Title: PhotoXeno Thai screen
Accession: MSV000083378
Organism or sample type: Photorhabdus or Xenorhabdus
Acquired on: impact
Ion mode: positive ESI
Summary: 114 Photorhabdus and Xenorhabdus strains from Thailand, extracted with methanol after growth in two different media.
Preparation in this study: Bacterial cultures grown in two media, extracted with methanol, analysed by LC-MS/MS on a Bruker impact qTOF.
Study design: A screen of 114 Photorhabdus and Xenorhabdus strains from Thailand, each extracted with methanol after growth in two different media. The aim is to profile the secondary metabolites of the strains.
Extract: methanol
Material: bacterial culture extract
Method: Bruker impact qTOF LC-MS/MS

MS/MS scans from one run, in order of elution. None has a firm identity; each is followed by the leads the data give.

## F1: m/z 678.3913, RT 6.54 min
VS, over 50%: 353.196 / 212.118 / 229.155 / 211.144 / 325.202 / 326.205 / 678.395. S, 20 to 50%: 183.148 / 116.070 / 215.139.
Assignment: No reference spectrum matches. No formula scored well. Low-mass fragments fit 116.070 C5H10NO2+.

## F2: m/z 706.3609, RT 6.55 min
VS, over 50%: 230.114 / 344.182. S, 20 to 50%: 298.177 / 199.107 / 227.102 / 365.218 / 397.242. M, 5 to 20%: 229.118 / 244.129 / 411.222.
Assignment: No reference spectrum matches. No formula scored well.

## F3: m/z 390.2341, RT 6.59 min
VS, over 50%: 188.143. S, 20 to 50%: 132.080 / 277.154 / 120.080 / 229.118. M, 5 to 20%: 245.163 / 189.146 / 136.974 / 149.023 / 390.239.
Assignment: Tentative composition C21H32N3O4+. A better scan would help confirm this.
Peak formulas, by exact mass: 132.080 C9H10N+; 149.023 C8H5O3+; 188.143 C13H18N+; 229.118 C10H17N2O4+; 245.163 C15H21N2O+; 390.239 precursor
